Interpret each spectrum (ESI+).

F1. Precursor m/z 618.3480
[401.2834,23]; [455.4560,23]; [529.2717,43]; [558.2822,25]; [565.4804,35]; [574.1741,66]; [582.3386,51]; [583.3459,150]; [595.9926,20]; [600.2112,271]; [601.3231,1000] <C31H45N4O8+ (loss of NH3)>; [602.2918,25]; [606.7942,22]; [609.5414,84]
Annotation?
Tentative composition C31H48N5O8+. RT 28 s.

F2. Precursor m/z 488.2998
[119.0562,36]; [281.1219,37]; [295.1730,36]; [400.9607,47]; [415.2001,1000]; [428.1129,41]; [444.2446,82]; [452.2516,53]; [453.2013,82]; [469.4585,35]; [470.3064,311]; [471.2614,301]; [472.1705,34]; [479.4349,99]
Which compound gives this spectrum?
Tentative composition C28H42NO6+. This scan alone may not settle the call. RT 44 s.

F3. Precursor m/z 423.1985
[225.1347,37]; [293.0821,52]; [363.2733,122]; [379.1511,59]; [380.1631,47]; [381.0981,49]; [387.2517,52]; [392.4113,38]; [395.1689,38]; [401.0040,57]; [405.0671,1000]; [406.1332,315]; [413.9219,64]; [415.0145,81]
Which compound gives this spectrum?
Ion formula C20H32NaO8+; adduct and structure open. This ion alone may not settle the call. Some main peaks are unassigned, so the spectrum may be mixed. RT 87 s.

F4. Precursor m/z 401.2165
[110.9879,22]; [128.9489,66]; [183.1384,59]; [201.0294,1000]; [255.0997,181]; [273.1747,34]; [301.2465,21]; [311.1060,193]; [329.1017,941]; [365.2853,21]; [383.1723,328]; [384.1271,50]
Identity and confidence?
Ion formula C20H33O8+; adduct and structure open. This scan alone may not settle the call. Some main peaks are unassigned, so the spectrum may be mixed. RT 89 s.

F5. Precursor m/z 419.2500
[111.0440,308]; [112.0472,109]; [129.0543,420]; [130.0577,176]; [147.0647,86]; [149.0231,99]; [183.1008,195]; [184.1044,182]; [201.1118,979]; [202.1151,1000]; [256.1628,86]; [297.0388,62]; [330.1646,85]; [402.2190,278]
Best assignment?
Low-mass fragments fit 111.0440 C6H7O2+. No formula scored well. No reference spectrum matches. RT 98 s.

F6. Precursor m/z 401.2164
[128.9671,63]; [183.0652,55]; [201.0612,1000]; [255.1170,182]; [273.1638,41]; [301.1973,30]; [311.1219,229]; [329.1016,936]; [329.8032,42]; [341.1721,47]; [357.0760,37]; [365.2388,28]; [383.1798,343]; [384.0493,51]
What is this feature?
Ion formula C20H33O8+; adduct and structure open. This scan alone may not settle the call. Some main peaks are unassigned, so the spectrum may be mixed. RT 158 s.

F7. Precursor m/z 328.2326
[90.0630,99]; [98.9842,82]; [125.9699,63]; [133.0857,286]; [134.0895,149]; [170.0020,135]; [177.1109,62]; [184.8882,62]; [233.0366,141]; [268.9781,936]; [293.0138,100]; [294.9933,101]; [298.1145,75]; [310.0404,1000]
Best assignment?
Tentative composition C14H34NO7+. This ion alone may not settle the call. RT 267 s.

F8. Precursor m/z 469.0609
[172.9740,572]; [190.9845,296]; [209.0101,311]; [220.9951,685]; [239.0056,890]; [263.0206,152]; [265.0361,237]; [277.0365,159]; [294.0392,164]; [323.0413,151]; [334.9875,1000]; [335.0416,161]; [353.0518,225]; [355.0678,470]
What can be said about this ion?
Reads as metal adduct ion. RT 300 s.

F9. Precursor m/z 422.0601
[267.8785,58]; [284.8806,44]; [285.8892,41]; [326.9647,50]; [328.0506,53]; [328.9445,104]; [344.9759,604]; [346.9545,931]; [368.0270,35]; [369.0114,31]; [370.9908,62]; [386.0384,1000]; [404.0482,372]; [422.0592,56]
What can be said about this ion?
Precursor loses 2 H2O to 386.0384. Tentative formulas, best first: C11H22NO12P2+ 0.38. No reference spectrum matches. RT 316 s.

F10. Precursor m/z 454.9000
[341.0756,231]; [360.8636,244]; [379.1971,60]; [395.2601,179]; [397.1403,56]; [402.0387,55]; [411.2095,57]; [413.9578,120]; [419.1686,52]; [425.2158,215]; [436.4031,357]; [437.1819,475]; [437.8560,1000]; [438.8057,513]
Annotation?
Reads as inorganic or metal-containing ion. This scan alone may not settle the call. RT 355 s.

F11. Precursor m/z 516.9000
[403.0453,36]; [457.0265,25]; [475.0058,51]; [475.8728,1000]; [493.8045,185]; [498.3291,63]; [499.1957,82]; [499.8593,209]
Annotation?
Reads as inorganic or metal-containing ion. This scan alone may not settle the call. RT 359 s.

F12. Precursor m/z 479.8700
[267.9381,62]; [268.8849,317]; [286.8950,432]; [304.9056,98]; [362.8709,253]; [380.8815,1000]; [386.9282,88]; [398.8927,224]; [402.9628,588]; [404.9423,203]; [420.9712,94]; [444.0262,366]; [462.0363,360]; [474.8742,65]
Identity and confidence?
Reads as inorganic or metal-containing ion. RT 366 s.

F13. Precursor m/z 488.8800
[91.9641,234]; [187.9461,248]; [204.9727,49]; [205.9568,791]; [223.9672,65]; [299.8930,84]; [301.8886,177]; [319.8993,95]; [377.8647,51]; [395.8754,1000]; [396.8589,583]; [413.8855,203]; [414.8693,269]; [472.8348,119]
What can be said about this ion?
Reads as inorganic or metal-containing ion. RT 368 s.

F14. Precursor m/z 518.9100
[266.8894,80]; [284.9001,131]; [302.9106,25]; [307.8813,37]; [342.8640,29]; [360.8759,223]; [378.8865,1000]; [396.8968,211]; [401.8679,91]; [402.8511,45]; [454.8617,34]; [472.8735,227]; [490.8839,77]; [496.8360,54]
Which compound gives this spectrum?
Reads as inorganic or metal-containing ion. RT 390 s.

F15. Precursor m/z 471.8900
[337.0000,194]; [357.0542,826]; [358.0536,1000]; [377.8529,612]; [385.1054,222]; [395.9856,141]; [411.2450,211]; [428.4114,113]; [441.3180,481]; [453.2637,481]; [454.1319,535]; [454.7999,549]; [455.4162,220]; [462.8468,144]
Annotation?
Reads as inorganic or metal-containing ion. This scan alone may not settle the call. RT 406 s.

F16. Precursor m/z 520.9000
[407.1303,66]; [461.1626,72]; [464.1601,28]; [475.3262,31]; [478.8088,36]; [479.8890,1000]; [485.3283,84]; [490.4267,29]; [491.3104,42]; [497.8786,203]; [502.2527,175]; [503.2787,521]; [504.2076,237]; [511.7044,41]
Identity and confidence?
Reads as inorganic or metal-containing ion. This scan alone may not settle the call. RT 418 s.

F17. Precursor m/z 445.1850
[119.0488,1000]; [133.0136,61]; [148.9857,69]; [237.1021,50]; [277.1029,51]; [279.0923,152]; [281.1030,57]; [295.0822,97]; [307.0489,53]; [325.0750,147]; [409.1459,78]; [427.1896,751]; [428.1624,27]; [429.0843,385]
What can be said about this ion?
Ion formula C24H29O8+; adduct and structure open. This scan alone may not settle the call. Some main peaks are unassigned, so the spectrum may be mixed. RT 441 s.

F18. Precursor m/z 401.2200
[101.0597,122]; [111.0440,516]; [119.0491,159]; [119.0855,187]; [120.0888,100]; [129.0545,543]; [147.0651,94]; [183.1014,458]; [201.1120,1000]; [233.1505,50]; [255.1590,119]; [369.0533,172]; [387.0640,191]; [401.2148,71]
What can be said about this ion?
The ion at 201.1120 would be the monomer if this is a proton-bound dimer. Low-mass fragments fit 129.0545 C6H9O3+, 119.0855 C9H11+, 111.0440 C6H7O2+, 101.0597 C5H9O2+. No formula scored well. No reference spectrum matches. RT 536 s.

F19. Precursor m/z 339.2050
[95.0855,34] <C7H11+>; [97.1012,42] <C7H13+>; [109.1012,29]; [111.1168,26]; [121.1011,24]; [135.1167,29]; [149.1324,25]; [245.0364,49]; [269.1273,846] <C16H17N2O2+ (loss of C5H10)>; [303.3044,55]; [304.3081,24]; [321.3149,48]; [322.3187,22]; [339.2055,1000] <precursor>
Annotation?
Tentative composition C21H27N2O2+. RT 561 s.

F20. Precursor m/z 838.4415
[95.0852,117] <C7H11+>; [101.0594,70] <C5H9O2+>; [111.0439,241] <C6H7O2+>; [169.0857,300] <C9H13O3+>; [184.0737,174] <C9H12O4+•>; [187.0963,1000] <C9H15O4+>; [207.9958,102]; [227.1277,372] <C12H19O4+>; [245.1377,920] <C12H21O5+>; [373.1853,738] <C18H29O8+>; [413.2124,77] <C28H29O3+>; [431.2262,276] <C21H35O9+>; [559.2726,128] <C27H43O12+>; [653.5476,361]
What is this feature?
Ion C39H68NO18+, likely [M+NH4]+ of C39H64O18; structure open. RT 574 s.

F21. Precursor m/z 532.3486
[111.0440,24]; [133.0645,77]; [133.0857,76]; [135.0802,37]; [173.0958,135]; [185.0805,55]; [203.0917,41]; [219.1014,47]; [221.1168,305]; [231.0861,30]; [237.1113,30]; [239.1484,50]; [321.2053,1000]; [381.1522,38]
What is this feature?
Low-mass fragments fit 133.0857 C6H13O3+. No formula scored well. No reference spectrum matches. RT 622 s.

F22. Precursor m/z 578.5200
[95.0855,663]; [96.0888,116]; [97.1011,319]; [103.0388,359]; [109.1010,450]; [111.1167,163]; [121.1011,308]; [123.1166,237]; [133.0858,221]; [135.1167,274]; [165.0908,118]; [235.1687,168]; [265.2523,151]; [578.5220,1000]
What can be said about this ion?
Low-mass fragments fit 135.1167 C10H15+, 133.0858 C6H13O3+, 123.1166 C9H15+, 121.1011 C9H13+, 111.1167 C8H15+, 109.1010 C8H13+, 103.0388 C4H7O3+, 97.1011 C7H13+, 95.0855 C7H11+. No formula scored well. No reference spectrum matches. RT 648 s.

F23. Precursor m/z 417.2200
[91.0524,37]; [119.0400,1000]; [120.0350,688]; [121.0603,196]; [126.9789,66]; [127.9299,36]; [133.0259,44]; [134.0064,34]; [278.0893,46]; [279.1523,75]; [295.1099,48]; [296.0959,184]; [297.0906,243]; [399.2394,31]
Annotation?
Tentative formulas, best first: C23H33N2O3S+ 0.12. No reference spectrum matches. RT 650 s.

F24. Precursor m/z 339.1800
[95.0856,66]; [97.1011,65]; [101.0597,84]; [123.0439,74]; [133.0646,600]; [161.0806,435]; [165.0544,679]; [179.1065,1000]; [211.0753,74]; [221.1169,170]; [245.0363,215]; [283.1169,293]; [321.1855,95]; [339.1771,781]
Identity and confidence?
Precursor loses C4H8 to 283.1169. Tentative formulas, best first: C18H27O6+ 0.55. Assuming C18H27O6+: fragment formulas: 283.1169 C14H19O6+, 221.1169 C13H17O3+, 179.1065 C11H15O2+, 165.0544 C9H9O3+, 161.0806 C7H13O4+, 133.0646 C9H9O+, 123.0439 C7H7O2+, 101.0597 C5H9O2+, 97.1011 C7H13+, 95.0856 C7H11+. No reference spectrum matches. RT 658 s.

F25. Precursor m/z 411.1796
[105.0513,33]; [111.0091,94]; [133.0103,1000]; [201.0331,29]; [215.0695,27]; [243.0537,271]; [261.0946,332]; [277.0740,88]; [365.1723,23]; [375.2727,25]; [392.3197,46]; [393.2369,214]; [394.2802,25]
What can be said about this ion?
No formula scored well. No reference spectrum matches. RT 668 s.

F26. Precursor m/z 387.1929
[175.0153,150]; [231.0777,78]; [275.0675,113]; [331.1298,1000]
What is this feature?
Precursor loses C4H8 to 331.1298. Tentative formulas, best first: C19H32O6P+ 0.19. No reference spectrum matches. RT 675 s.

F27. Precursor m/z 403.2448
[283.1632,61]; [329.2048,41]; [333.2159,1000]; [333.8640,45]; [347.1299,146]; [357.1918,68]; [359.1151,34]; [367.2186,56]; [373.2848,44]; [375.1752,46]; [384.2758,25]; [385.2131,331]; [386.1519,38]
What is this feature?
Tentative composition C22H36NaO5+. This ion alone may not settle the call. RT 726 s.

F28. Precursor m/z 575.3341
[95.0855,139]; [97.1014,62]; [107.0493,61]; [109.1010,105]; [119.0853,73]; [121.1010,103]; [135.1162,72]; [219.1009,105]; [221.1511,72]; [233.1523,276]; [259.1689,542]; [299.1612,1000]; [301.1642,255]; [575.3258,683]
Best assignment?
Low-mass fragments fit 135.1162 C10H15+, 121.1010 C9H13+, 119.0853 C9H11+, 109.1010 C8H13+, 107.0493 C7H7O+, 97.1014 C7H13+, 95.0855 C7H11+. No formula scored well. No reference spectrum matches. RT 763 s.

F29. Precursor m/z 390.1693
[91.0541,363] <C7H7+>; [105.0333,578] <C7H5O+>; [105.0697,289] <C8H9+>; [117.0697,401] <C9H9+>; [131.0700,360] <C6H11O3+>; [131.0852,533] <C10H11+>; [146.0724,154] <C10H10O+•>; [152.0339,251] <C7H6NO3+>; [190.0494,167] <C10H8NO3+>; [222.1036,214] <C16H14O+•>; [239.1061,233] <C16H15O2+ (loss of C8H9NO2)>; [254.0807,219] <C15H12NO3+ (loss of C9H12O)>; [268.0961,1000] <C16H14NO3+ (loss of C8H10O)>; [319.0828,135] <C19H13NO4+•>
What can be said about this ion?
Ion C24H24NO4+, likely [M+H]+ of C24H23NO4; structure open. RT 774 s.

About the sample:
Organism: Homo sapiens
Acquired on: LTQ Orbitrap Velos
Preparation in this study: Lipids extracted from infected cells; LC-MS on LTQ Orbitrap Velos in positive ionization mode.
Dose: MOI 5
Material: cells
Treatment: icSARS-CoV delta ORF6 mutant infection
Strain: 2B4
Time: 12 h post-infection
Method: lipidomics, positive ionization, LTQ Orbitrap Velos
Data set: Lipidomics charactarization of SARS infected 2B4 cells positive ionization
